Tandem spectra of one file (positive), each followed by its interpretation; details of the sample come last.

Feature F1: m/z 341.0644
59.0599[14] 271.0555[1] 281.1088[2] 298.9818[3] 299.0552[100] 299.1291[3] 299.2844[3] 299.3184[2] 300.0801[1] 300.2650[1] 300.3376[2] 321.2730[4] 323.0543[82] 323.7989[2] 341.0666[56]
Likely formula C18H12O7 ([M+H]+, ion C18H13O7+). This scan alone may not settle the call. Observed at 426 s.
Structure candidates for C18H12O7 [M+H]+, most likely first: O=C1C=C(O)Cc2c1c(O)c1c(O)c3c(cc1c2O)OC1OC=CC31 0.43; something else 0.57
Fragment ions: 341.0666 precursor; 323.0543 C18H11O6+ (loss of H2O); 299.0552 C16H11O6+ (loss of C2H2O)

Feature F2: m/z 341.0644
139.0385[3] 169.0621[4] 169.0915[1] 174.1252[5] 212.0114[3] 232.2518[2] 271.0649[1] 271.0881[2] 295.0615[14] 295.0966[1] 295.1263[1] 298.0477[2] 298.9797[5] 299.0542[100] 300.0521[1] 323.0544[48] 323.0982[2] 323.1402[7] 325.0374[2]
Likely formula C18H12O7 ([M+H]+, ion C18H13O7+). This scan alone may not settle the call. Observed at 426 s.
Structure candidates for C18H12O7 [M+H]+, most likely first: O=C1C=C(O)Cc2c1c(O)c1c(O)c3c(cc1c2O)OC1OC=CC31 0.43; something else 0.57
Fragment ions: 323.0544 C18H11O6+ (loss of H2O); 299.0542 C16H11O6+ (loss of C2H2O)

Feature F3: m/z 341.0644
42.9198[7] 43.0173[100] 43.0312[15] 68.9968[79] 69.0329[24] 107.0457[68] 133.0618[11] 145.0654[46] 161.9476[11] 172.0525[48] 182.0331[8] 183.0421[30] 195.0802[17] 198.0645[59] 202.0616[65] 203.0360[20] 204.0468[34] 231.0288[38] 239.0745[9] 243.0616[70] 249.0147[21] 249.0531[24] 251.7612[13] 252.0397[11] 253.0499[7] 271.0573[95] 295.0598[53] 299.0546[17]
Best ion formula, uncertain: C18H13O7+. Observed at 427 s.
Fragment ions: 299.0546 C16H11O6+ (loss of C2H2O); 295.0598 C17H11O5+ (loss of CH2O2); 271.0573 C15H11O5+ (loss of C3H2O2); 253.0499 C15H9O4+ (loss of C3H4O3); 252.0397 C15H8O4+•; 249.0531 C16H9O3+ (loss of C2H4O4); 231.0288 C12H7O5+; 202.0616 C12H10O3+•; 195.0802 C14H11O+; 172.0525 C11H8O2+•; 145.0654 C10H9O+; 69.0329 C4H5O+; 68.9968 C3HO2+; 43.0173 C2H3O+

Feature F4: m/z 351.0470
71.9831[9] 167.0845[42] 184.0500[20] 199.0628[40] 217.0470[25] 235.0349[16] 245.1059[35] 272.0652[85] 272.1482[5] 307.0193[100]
[M+Na]+ of C17H12O7; best candidate, uncertain: aflatoxin G1, COc1cc2c(c3oc(=O)c4c(c13)CCOC4=O)C1C=COC1O2. Observed at 428 s.
Structure candidates for C17H12O7 [M+Na]+, most likely first: aflatoxin G1, COc1cc2c(c3oc(=O)c4c(c13)CCOC4=O)C1C=COC1O2 0.57; something else 0.43
Fragment ions: 307.0193 C15H8NaO6+ (loss of C2H4O); 272.0652 C15H12O5+•; 235.0349 C13H8NaO3+; 167.0845 C13H11+

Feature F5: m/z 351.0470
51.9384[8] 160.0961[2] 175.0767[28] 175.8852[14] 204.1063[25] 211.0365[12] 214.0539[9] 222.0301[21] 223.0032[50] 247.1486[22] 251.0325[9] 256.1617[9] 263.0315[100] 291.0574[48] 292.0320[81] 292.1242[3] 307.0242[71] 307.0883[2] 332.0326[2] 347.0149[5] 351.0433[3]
[M+Na]+ of C17H12O7; best candidate, uncertain: aflatoxin G1, COc1cc2c(c3oc(=O)c4c(c13)CCOC4=O)C1C=COC1O2. Observed at 429 s.
Structure candidates for C17H12O7 [M+Na]+, most likely first: aflatoxin G1, COc1cc2c(c3oc(=O)c4c(c13)CCOC4=O)C1C=COC1O2 0.52; something else 0.48
Fragment ions: 351.0433 precursor; 292.0320 C15H9NaO5+•; 211.0365 C11H8NaO3+

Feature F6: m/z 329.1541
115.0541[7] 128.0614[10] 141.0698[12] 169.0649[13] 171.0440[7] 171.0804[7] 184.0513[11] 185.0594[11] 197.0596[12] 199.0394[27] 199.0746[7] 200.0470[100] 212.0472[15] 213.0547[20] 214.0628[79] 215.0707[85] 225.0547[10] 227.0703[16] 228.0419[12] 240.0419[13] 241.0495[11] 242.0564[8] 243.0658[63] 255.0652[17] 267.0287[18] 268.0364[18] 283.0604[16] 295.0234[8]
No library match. No formula scored well. By mass alone: 141.0698 C11H9+, 115.0541 C9H7+. Observed at 430 s.

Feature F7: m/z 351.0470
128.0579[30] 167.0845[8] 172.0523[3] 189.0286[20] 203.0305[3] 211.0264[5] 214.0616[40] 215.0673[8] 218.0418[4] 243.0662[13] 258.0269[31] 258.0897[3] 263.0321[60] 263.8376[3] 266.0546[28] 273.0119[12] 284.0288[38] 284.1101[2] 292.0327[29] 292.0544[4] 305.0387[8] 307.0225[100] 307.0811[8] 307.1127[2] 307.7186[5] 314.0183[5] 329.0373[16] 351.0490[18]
Best ion formula, uncertain: C17H12NaO7+. Observed at 431 s.
Fragment ions: 351.0490 precursor; 292.0327 C15H9NaO5+•; 266.0546 C14H11NaO4+•; 243.0662 C14H11O4+; 214.0616 C13H10O3+•; 167.0845 C13H11+

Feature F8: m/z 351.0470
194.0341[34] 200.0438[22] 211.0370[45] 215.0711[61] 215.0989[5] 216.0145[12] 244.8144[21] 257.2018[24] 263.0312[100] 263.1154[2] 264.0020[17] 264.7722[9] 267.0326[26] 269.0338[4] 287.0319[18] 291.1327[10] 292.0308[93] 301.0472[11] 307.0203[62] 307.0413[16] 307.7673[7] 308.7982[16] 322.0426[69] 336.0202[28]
[M+Na]+ of C17H12O7, probably aflatoxin G1, COc1cc2c(c3oc(=O)c4c(c13)CCOC4=O)C1C=COC1O2. Class: Coumarins and derivatives. Observed at 433 s.
Structure candidates for C17H12O7 [M+Na]+, most likely first: aflatoxin G1, COc1cc2c(c3oc(=O)c4c(c13)CCOC4=O)C1C=COC1O2 0.79; something else 0.21
Fragment ions: 322.0426 C16H11NaO6+•; 307.0203 C15H8NaO6+ (loss of C2H4O); 215.0711 C13H11O3+; 194.0341 C11H7NaO2+•

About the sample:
Sample origin: Aspergillus section Flavi
Instrument: Agilent Quadrupole Time-of-Flight LC/MS
Study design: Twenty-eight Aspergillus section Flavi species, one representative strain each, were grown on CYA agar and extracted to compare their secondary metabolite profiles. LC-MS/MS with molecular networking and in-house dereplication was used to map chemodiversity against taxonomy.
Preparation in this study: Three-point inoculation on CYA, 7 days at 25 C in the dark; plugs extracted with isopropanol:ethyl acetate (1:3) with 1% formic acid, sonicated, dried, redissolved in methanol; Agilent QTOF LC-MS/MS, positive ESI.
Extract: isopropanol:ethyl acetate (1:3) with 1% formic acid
Medium: Czapek yeast agar (CYA)
Time: 7 days
Material: agar culture plugs
Data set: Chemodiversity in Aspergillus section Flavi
